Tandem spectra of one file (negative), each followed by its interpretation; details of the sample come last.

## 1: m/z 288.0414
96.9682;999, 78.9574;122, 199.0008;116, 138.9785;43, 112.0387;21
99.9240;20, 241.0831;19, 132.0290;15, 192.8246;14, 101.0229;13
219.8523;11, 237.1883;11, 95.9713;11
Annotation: Reads as inorganic or metal-containing ion. tR 1.3 min. Collision energy 30.

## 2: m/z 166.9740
78.9575;999 (O3P- (C3H4O3 lost)), 166.9744;17 (precursor)
Annotation: [M-H-H2O]- of C3H7O7P; best candidate, uncertain: 3-phosphoglyceric acid, O=C(O)C(O)COP(=O)(O)O. This ion alone may not settle the call. tR 1.2 min. Collision energy 30.

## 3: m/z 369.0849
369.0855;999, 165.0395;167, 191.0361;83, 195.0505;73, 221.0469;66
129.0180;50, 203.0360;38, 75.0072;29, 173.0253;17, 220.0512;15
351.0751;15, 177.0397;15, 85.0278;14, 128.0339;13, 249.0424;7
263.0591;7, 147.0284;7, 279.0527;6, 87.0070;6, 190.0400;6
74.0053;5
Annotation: Small ions: 75.0072 C2H3O3-. Candidate ion formulas, none certain: C14H17N4O6S- 0.21. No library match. tR 1.4 min. Collision energy 30.

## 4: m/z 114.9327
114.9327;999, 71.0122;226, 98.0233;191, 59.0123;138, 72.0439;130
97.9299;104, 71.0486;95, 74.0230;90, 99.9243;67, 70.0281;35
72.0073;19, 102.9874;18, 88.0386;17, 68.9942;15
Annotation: No formula scored well. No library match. The spectrum may be mixed. tR 0.7 min. Collision energy 30.

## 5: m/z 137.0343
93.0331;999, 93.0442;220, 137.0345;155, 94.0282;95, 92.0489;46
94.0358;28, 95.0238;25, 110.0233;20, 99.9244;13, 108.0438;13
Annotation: Ion formula probably C6H5N2O2-. The spectrum may be mixed. tR 1.1 min. Collision energy 30.

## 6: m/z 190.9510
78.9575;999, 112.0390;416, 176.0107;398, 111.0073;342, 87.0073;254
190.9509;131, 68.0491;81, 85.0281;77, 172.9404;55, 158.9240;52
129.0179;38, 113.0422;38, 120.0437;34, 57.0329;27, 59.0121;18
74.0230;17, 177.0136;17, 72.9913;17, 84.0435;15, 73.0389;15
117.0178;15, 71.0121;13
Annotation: Ion formula probably CH5O7P2-. tR 1.3 min. Collision energy 30.

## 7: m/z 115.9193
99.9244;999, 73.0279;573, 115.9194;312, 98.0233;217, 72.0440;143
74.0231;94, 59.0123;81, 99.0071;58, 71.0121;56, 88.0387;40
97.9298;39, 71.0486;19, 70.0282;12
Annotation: No formula scored well. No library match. The spectrum may be mixed. tR 0.7 min. Collision energy 30.

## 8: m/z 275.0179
116.9272;999, 96.9681;982 (H2O4P- (C6H10O6 lost)), 78.9575;339 (O3P- (C6H12O7 lost)), 275.0175;137 (precursor), 177.0398;124 (C6H9O6- (H3PO4 lost))
117.9273;87, 129.0182;76 (C5H5O4- (CH7O6P lost)), 115.9194;68, 257.0074;64, 99.0074;30
99.9244;26, 85.0279;21, 128.0341;14, 195.0510;11, 71.0121;10
Annotation: C6H12O10P-; most likely C6H13O10P as [M-H]-. No structure assigned. Likely class: Organooxygen compounds. The spectrum may be mixed. tR 1.1 min. Collision energy 30.
Ranked candidates for C6H13O10P [M-H]-: 6-phosphogluconic acid, O=C(O)C(O)C(O)C(O)C(O)COP(=O)(O)O: 30% | 2,3,4,6-tetrahydroxy-5-phosphonooxyhexanoic acid, O=C(O)C(O)C(O)C(O)C(CO)OP(=O)(O)O: 8% | 2-Carboxyarabinitol 5-phosphate, O=C(O)C(O)(CO)C(O)C(O)COP(=O)(O)O: 4% | other: 58%

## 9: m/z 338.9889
114.0184;999, 96.9682;730 (H2O4P-), 102.0007;371, 148.0067;309, 241.0123;292 (C6H10O8P- (H3PO4 lost))
78.9573;243 (O3P-), 86.0229;165, 151.9831;85, 70.0281;75, 120.0111;59
267.0105;42, 74.0050;41, 201.7793;40, 250.7528;38, 59.9118;37
178.1159;36, 78.9529;36, 95.8990;34, 77.0629;31
Annotation: C6H13O12P2-; most likely C6H14O12P2 as [M-H]-. No structure assigned. Likely class: Organooxygen compounds. The spectrum may be mixed. tR 1.2 min. Collision energy 30.
Ranked candidates for C6H14O12P2 [M-H]-: 1,6-di-O-phosphono-fructose, O=C(COP(=O)(O)O)C(O)C(O)C(O)COP(=O)(O)O: 23% | Fructose 2,6-bisphosphate, O=P(O)(O)OCC1OC(CO)(OP(=O)(O)O)C(O)C1O: 16% | Fosfructose, O=P(O)(O)OCC1OC(O)(COP(=O)(O)O)C(O)C1O: 14% | O=P(O)(O)OCC1OC(O)(CO)C(OP(=O)(O)O)C1O: 11% | O=CC(O)(COP(=O)(O)O)C(O)C(O)COP(=O)(O)O: 5% | other: 31%

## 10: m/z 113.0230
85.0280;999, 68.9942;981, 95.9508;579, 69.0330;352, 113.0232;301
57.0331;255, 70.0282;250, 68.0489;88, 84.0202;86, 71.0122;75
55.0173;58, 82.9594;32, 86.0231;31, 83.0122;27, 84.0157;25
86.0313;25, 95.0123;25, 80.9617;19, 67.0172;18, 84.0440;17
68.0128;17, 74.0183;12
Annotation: The ion is C5H5O3-. A better scan would help confirm this. tR 1.4 min. Collision energy 30.

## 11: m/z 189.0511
74.0232;999 (C2H4NO2- (C4H5NO3 lost)), 145.0608;860 (C5H9N2O3- (CO2 lost)), 73.0392;854 (C2H5N2O- (C4H4O4 lost)), 112.0391;635 (C5H6NO2- (CH3NO3 lost)), 189.0512;560 (precursor)
88.0389;469 (C3H6NO2- (C3H3NO3 lost)), 171.0403;450 (C6H7N2O4- (H2O lost)), 115.0023;315 (C4H3O4- (C2H6N2O lost)), 127.0502;224 (C5H7N2O2- (CH2O3 lost)), 154.0135;218 (C6H4NO4- (H2O + NH3 lost))
68.0491;130 (C4H6N- (C2H3NO5 lost)), 78.9571;96, 153.0289;88 (C6H5N2O3- (2 H2O lost)), 114.0180;78 (C4H4NO3- (C2H5NO2 lost)), 120.0440;74
71.0121;65 (C3H3O2- (C3H6N2O3 lost)), 113.0340;39, 101.0702;37, 59.0121;36, 132.0287;35
84.0075;31, 79.9555;30
Annotation: Likely Glycyl-dl-aspartic acid, NCC(=O)NC(CC(=O)O)C(=O)O or a close isomer (C6H10N2O5, [M-H]-). Likely class: Carboxylic acids and derivatives. tR 1.3 min. Collision energy 30.
Ranked candidates for C6H10N2O5 [M-H]-: Glycyl-dl-aspartic acid, NCC(=O)NC(CC(=O)O)C(=O)O: 71% | other: 29%

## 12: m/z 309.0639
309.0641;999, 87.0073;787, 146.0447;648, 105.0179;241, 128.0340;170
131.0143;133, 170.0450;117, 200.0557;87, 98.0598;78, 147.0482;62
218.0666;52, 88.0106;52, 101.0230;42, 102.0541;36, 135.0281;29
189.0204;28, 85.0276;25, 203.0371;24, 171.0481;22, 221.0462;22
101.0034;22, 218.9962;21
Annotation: Small ions: 105.0179 C3H5O4-, 87.0073 C3H3O3-. Candidate ion formulas, none certain: C12H13N4O4S- 0.11. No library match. tR 1.4 min. Collision energy 30.

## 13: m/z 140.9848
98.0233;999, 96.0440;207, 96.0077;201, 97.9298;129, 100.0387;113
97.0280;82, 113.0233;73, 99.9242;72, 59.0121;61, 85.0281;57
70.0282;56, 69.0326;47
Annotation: Small ions: 59.0121 C2H3O2-. No formula scored well. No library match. The spectrum may be mixed. tR 0.7 min. Collision energy 30.

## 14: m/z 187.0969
125.0958;999 (C8H13O- (CH2O3 lost)), 187.0963;903 (precursor), 126.0993;69, 100.0387;61, 130.0857;59
115.9196;47, 160.9919;45, 64.0787;42
Annotation: C9H15O4-; most likely C9H16O4 as [M-H]-. No structure assigned. tR 1.1 min. Collision energy 30.
Ranked candidates for C9H16O4 [M-H]-: Azelaic acid, O=C(O)CCCCCCCC(=O)O: 46% | other: 54%

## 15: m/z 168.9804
168.9802;999 (precursor), 96.9409;690, 150.9696;462 (C3H3O5S- (H2O lost)), 96.9586;279 (HO4S- (C3H4O2 lost)), 71.0123;249 (C3H3O2- (H2O4S lost))
96.9681;155, 149.9950;77, 80.9635;56 (HO3S- (C3H4O3 lost)), 78.9574;51, 77.9732;47
89.0225;45 (C3H5O3- (SO3 lost)), 151.9725;13, 128.0342;12, 98.0228;12, 87.0074;10
125.0953;9, 133.1575;8, 63.9067;8
Annotation: C3H5O6S-; most likely C3H6O6S as [M-H]-. No structure assigned. Likely class: Organic sulfuric acids and derivatives. tR 1.2 min. Collision energy 30.
Ranked candidates for C3H6O6S [M-H]-: (1-hydroxy-3-oxopropan-2-yl) hydrogen sulfate, O=CC(CO)OS(=O)(=O)O: 30% | 3-sulfolactic acid, O=C(O)C(O)CS(=O)(=O)O: 8% | (2-hydroxy-3-oxopropyl) hydrogen sulfate, O=CC(O)COS(=O)(=O)O (in silico): 5% | other: 57%

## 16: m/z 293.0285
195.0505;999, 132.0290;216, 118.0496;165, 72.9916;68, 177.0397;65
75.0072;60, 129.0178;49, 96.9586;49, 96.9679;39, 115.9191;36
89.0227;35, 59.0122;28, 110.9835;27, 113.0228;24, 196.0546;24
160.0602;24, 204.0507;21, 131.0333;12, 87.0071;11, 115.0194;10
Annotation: Neutral losses: H3PO4 to 195.0505. Candidate ion formulas, none certain: C7H10N4O7P- 0.58. The first would be C7H11N4O7P as [M-H]-. Assuming C7H10N4O7P-: peaks explained: 195.0505 C7H7N4O3-, 132.0290 C4H6NO4-, 118.0496 C4H8NO3-, 75.0072 C2H3O3-, 72.9916 C2HO3-. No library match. tR 1.3 min. Collision energy 30.

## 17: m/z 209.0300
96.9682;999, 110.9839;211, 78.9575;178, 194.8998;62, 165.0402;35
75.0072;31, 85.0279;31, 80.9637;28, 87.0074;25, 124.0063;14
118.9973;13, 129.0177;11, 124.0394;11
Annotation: Reads as inorganic or metal-containing ion. tR 1.2 min. Collision energy 30.

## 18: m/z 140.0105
78.9576;999 (O3P- metaphosphate), 122.9746;160, 140.0103;79 (precursor), 96.0440;28, 94.9796;28
78.9174;23, 98.0230;22, 112.9216;16, 111.0073;14, 67.0173;12
Annotation: Likely Ethanolamine phosphate, NCCOP(=O)(O)O (C2H8NO4P, [M-H]-). Likely class: Organic phosphoric acids and derivatives. tR 1.4 min. Collision energy 30.
Ranked candidates for C2H8NO4P [M-H]-: Ethanolamine phosphate, NCCOP(=O)(O)O: 87% | other: 13%

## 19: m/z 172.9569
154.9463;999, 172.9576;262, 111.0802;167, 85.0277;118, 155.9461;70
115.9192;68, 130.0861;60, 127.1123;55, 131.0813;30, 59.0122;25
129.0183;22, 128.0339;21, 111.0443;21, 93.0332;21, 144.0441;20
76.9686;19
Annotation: Neutral losses: H2O to 154.9463. Candidate ion formulas, none certain: C7H3Cl2O- 0.11. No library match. tR 1.0 min. Collision energy 30.

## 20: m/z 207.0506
161.0451;999 (C6H9O5- (CH2O2 lost)), 73.0279;272 (C3H5O2- (C4H6O5 lost)), 51.0596;100, 54.9628;96
Annotation: The ion is C7H11O7-. A better scan would help confirm this. tR 1.1 min. Collision energy 30.

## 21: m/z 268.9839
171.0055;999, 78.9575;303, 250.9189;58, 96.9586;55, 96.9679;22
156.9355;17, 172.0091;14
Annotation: Reads as inorganic or metal-containing ion. tR 1.3 min. Collision energy 30.

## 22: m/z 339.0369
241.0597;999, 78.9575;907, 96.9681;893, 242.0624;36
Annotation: The ion is C9H16NaO10S-. This ion alone may not settle the call. Much of the strong signal is not assigned to this ion. tR 1.3 min. Collision energy 30.

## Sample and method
Organism or sample type: Mus musculus
Instrument: Thermo Q Exactive Orbitrap
Run details: material: kidney; treatment: sham surgery; method: negative mode; strain: C57BL/6; time: day 21 after surgery
Title: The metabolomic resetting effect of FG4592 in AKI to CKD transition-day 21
